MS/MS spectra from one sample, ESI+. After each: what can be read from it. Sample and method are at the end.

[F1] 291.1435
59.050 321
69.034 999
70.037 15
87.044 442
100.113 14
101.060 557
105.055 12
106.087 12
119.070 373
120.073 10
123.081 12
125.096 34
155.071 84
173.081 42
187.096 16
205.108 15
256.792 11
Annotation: Tentatively COC(=O)CC(C)OC(=O)CC(C)OC(=O)CC(C)O (C13H22O7, [M+H]+). Class: Carboxylic acids and derivatives. (p = 0.54). RT 161 s.
Fragment ions: m/z 59.050 C3H7O+; m/z 69.034 C4H5O+; m/z 87.044 C4H7O2+; m/z 101.060 C5H9O2+; m/z 119.070 C5H11O3+; m/z 155.071 C8H11O3+; m/z 173.081 C8H13O4+
Structure candidates for C13H22O7 [M+H]+, most likely first: COC(=O)CC(C)OC(=O)CC(C)OC(=O)CC(C)O 0.54; 3-[3-(4-hydroxybutanoyloxy)pentanoyloxy]butanoic acid, CCC(CC(=O)OC(C)CC(=O)O)OC(=O)CCCO 0.04; something else 0.42

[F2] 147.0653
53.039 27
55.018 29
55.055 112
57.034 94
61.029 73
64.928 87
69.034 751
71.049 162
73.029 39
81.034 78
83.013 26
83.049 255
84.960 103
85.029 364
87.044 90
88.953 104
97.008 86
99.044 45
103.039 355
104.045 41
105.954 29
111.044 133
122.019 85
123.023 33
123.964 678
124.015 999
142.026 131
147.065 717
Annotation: The ion is C6H11O4+. (p = 1.00). RT 164 s.
Fragment ions: m/z 55.055 C4H7+; m/z 57.034 C3H5O+; m/z 61.029 C2H5O2+; m/z 69.034 C4H5O+; m/z 71.049 C4H7O+; m/z 81.034 C5H5O+; m/z 83.049 C5H7O+; m/z 85.029 C4H5O2+; m/z 87.044 C4H7O2+; m/z 99.044 C5H7O2+; m/z 103.039 C4H7O3+; m/z 111.044 C6H7O2+; m/z 147.065 precursor
Structure candidates, most likely first: Isosorbide, OC1COC2C(O)COC12 as [M+H]+ 0.21; 1,5-anhydro-glucitol, OCC1OCC(O)C(O)C1O as [M+H-H2O]+ 0.08; Arabino-2-deoxyhexose, OCC1OC(O)CC(O)C1O as [M+H-H2O]+ 0.07; 2-[(1R)-1,2-dihydroxyethyl]oxolane-3,4-diol, OCC(O)C1OCC(O)C1O as [M+H-H2O]+ 0.05; 5-[(1R)-1,2-dihydroxyethyl]oxolane-2,4-diol, OCC(O)C1OC(O)CC1O as [M+H-H2O]+ 0.03; something else 0.56

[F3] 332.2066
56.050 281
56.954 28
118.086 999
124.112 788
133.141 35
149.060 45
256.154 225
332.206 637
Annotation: C16H30NO6+; most likely C16H29NO6 as [M+H]+. No structure assigned. (p = 0.83). RT 164 s.
Fragment ions: m/z 56.050 C3H6N+; m/z 118.086 C5H12NO2+; m/z 124.112 C8H14N+; m/z 149.060 C9H9O2+; m/z 256.154 C13H22NO4+; m/z 332.206 precursor

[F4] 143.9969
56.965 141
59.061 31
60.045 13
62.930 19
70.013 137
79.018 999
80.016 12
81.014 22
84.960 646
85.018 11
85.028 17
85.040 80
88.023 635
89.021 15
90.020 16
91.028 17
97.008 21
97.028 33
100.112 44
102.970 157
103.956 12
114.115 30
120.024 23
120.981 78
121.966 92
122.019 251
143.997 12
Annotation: By mass alone: 79.018 C5H3O+. RT 165 s.

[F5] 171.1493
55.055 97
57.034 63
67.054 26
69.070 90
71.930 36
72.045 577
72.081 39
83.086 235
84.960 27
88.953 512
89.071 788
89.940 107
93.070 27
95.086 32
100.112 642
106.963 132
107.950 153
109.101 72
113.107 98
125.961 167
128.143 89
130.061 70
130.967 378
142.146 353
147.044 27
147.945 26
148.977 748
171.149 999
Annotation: C9H19N2O+; most likely C9H18N2O as [M+H]+. No structure assigned. (p = 0.90). RT 166 s.
Fragment ions: m/z 55.055 C4H7+; m/z 57.034 C3H5O+; m/z 69.070 C5H9+; m/z 72.045 C3H6NO+; m/z 72.081 C4H10N+; m/z 83.086 C6H11+; m/z 89.071 C3H9N2O+; m/z 95.086 C7H11+; m/z 100.112 C6H14N+; m/z 109.101 C8H13+; m/z 113.107 C6H13N2+; m/z 128.143 C8H18N+; m/z 171.149 precursor
Structure candidates for C9H18N2O [M+H]+, most likely first: 3-Cyclohexyl-1,1-dimethylurea, CN(C)C(=O)NC1CCCCC1 0.32; 1-Cyclohexyl-3-ethylurea, CCNC(=O)NC1CCCCC1 0.04; something else 0.64

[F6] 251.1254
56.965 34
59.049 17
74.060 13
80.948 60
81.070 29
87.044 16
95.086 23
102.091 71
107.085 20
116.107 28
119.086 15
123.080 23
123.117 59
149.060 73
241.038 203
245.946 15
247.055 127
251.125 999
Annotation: Ion formula probably C12H20NaO4+. This scan alone may not settle the call. RT 168 s.

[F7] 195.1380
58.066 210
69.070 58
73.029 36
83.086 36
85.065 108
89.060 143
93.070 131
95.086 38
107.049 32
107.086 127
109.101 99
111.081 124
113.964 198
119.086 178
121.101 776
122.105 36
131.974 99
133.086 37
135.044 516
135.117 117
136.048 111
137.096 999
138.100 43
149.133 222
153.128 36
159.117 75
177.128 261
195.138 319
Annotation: C12H19O2+; most likely C12H18O2 as [M+H]+. No structure assigned. (p = 0.76). RT 170 s.
Fragment ions: m/z 69.070 C5H9+; m/z 85.065 C5H9O+; m/z 93.070 C7H9+; m/z 107.086 C8H11+; m/z 109.101 C8H13+; m/z 111.081 C7H11O+; m/z 119.086 C9H11+; m/z 121.101 C9H13+; m/z 135.117 C10H15+; m/z 137.096 C9H13O+; m/z 149.133 C11H17+; m/z 159.117 C12H15+; m/z 177.128 C12H17O+; m/z 195.138 precursor

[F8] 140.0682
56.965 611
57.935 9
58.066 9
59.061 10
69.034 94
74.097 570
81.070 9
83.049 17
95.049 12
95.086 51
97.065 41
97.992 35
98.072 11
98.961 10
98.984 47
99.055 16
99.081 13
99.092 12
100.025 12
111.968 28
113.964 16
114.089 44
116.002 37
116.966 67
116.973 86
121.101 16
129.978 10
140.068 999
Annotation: No confident match or formula. RT 171 s.

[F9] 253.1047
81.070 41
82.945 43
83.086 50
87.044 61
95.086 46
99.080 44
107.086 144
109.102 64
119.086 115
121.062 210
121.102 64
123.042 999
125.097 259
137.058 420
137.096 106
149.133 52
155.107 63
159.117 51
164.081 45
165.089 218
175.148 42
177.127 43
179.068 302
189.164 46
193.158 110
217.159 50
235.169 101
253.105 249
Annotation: C11H18NaO5+; most likely C11H18O5 as [M+Na]+. No structure assigned. (p = 0.81). RT 172 s.
Fragment ions: m/z 81.070 C6H9+; m/z 83.086 C6H11+; m/z 87.044 C4H7O2+; m/z 95.086 C7H11+; m/z 99.080 C6H11O+; m/z 107.086 C8H11+; m/z 109.102 C8H13+; m/z 119.086 C9H11+; m/z 121.062 C6H10NaO+; m/z 121.102 C9H13+; m/z 123.042 C5H8NaO2+; m/z 125.097 C8H13O+; m/z 137.058 C6H10NaO2+; m/z 137.096 C9H13O+; m/z 155.107 C9H15O2+; m/z 165.089 C8H14NaO2+; m/z 179.068 C8H12NaO3+; m/z 253.105 precursor

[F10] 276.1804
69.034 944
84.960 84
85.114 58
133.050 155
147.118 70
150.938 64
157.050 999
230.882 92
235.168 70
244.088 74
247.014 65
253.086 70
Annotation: C13H26NO5+; most likely C13H22O5 as [M+NH4]+. No structure assigned. This scan alone may not settle the call. (p = 0.88). RT 173 s.
Fragment ions: m/z 69.034 C4H5O+; m/z 133.050 C5H9O4+; m/z 147.118 C11H15+

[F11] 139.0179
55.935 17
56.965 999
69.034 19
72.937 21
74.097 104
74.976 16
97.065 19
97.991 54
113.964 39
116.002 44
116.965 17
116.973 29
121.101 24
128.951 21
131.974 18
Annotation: Reads as inorganic or metal-containing ion. (p = 0.80). RT 174 s.

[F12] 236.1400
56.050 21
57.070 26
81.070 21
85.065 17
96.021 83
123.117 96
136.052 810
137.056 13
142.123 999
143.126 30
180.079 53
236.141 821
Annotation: Ion formula probably C11H23ClNO2+. This scan alone may not settle the call. (p = 0.68). RT 174 s.
Fragment ions: m/z 96.021 C2H7ClNO+; m/z 123.117 C9H15+; m/z 136.052 C5H11ClNO+; m/z 142.123 C8H16NO+; m/z 180.079 C7H15ClNO2+; m/z 236.141 precursor
Structure candidates for C11H22ClNO2 [M+H]+, most likely first: CC1(C)CC(O)CC(C)(C)N1OCCCl (in silico) 0.12; something else 0.88

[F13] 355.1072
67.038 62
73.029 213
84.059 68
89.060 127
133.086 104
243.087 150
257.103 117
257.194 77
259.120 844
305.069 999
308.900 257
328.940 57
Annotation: Ion formula probably C14H19N4O5S+. (p = 0.69). RT 177 s.
Fragment ions: m/z 73.029 C3H5O2+; m/z 89.060 C4H9O2+; m/z 133.086 C6H13O3+; m/z 243.087 C12H11N4O2+; m/z 257.103 C13H13N4O2+; m/z 259.120 C13H15N4O2+; m/z 305.069 C13H13N4O3S+

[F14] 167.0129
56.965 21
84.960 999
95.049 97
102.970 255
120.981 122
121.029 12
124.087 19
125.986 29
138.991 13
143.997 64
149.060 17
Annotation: Reads as inorganic or metal-containing ion. (p = 0.80). RT 178 s.

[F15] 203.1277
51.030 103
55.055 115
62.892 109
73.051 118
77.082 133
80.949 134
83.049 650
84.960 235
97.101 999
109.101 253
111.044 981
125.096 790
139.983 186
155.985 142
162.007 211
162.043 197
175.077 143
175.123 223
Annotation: Ion formula probably C10H19O4+. (p = 0.80). RT 178 s.
Fragment ions: m/z 55.055 C4H7+; m/z 83.049 C5H7O+; m/z 97.101 C7H13+; m/z 109.101 C8H13+; m/z 111.044 C6H7O2+; m/z 125.096 C8H13O+
Structure candidates for C10H18O4 [M+H]+, most likely first: 2-ethyl-4-methoxycarbonylhexanoic acid, CCC(CC(CC)C(=O)OC)C(=O)O 0.04; 4-acetyloxyoctanoic acid, CCCCC(CCC(=O)O)OC(C)=O 0.03; CC(=O)OC(CC(C)C(=O)O)C(C)C (in silico) 0.03; something else 0.90

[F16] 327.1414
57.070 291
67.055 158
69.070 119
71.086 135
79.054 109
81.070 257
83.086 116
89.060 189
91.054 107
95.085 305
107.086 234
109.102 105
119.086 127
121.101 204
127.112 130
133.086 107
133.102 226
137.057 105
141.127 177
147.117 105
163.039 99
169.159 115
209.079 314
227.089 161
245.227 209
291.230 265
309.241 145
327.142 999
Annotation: C14H24NaO7+; most likely C14H24O7 as [M+Na]+. No structure assigned. This scan alone may not settle the call. (p = 0.92). RT 178 s.
Fragment ions: m/z 57.070 C4H9+; m/z 67.055 C5H7+; m/z 69.070 C5H9+; m/z 71.086 C5H11+; m/z 79.054 C6H7+; m/z 81.070 C6H9+; m/z 83.086 C6H11+; m/z 89.060 C4H9O2+; m/z 91.054 C7H7+; m/z 95.085 C7H11+; m/z 107.086 C8H11+; m/z 109.102 C8H13+; m/z 119.086 C9H11+; m/z 121.101 C9H13+; m/z 127.112 C8H15O+; m/z 133.086 C6H13O3+; m/z 133.102 C10H13+; m/z 137.057 C6H10NaO2+; m/z 141.127 C9H17O+; m/z 147.117 C11H15+; m/z 163.039 C9H7O3+; m/z 169.159 C11H21O+; m/z 209.079 C9H14NaO4+; m/z 227.089 C9H16NaO5+; m/z 327.142 precursor

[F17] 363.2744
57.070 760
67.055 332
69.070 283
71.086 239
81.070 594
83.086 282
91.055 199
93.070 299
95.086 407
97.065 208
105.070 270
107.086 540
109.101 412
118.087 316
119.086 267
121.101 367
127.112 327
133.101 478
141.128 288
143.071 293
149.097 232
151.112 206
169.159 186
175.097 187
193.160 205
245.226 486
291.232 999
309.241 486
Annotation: By mass alone: 149.097 C10H13O+, 143.071 C7H11O3+, 133.101 C10H13+, 121.101 C9H13+, 119.086 C9H11+, 118.087 C5H12NO2+, 109.101 C8H13+, 107.086 C8H11+, 105.070 C8H9+, 97.065 C6H9O+, 95.086 C7H11+, 93.070 C7H9+, 91.055 C7H7+, 83.086 C6H11+, 81.070 C6H9+, 71.086 C5H11+, 69.070 C5H9+, 67.055 C5H7+, 57.070 C4H9+. Commonly read as 91.055 (benzyl or tropylium), though other structures fit. RT 180 s.

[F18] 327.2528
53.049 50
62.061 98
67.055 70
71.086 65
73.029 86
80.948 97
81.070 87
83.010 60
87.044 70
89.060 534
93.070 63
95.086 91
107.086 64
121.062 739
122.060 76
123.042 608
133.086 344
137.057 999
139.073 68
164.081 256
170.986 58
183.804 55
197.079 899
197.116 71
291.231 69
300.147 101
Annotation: The ion is C19H35O4+. This scan alone may not settle the call. Some main peaks are unassigned, so the spectrum may be mixed. RT 181 s.

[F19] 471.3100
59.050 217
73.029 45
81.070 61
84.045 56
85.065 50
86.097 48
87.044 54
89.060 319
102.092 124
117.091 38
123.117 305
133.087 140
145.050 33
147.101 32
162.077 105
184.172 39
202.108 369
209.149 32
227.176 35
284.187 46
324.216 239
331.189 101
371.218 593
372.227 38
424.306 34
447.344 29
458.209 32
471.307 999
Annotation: Ion formula probably C24H43N2O7+. (p = 0.53). RT 181 s.
Fragment ions: m/z 59.050 C3H7O+; m/z 73.029 C3H5O2+; m/z 81.070 C6H9+; m/z 84.045 C4H6NO+; m/z 85.065 C5H9O+; m/z 86.097 C5H12N+; m/z 87.044 C4H7O2+; m/z 102.092 C5H12NO+; m/z 117.091 C6H13O2+; m/z 123.117 C9H15+; m/z 145.050 C6H9O4+; m/z 147.101 C7H15O3+; m/z 162.077 C6H12NO4+; m/z 202.108 C9H16NO4+; m/z 209.149 C8H21N2O4+; m/z 227.176 C12H23N2O2+; m/z 284.187 C15H26NO4+; m/z 324.216 C18H30NO4+; m/z 331.189 C15H27N2O6+; m/z 371.218 C18H31N2O6+; m/z 471.307 precursor

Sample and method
Source given for the study: environmental samples
Acquired on: Q Exactive
Preparation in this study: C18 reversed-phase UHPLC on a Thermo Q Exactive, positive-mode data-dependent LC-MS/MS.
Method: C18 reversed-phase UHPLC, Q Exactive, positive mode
Title: EMP 500 Metabolomics
MassIVE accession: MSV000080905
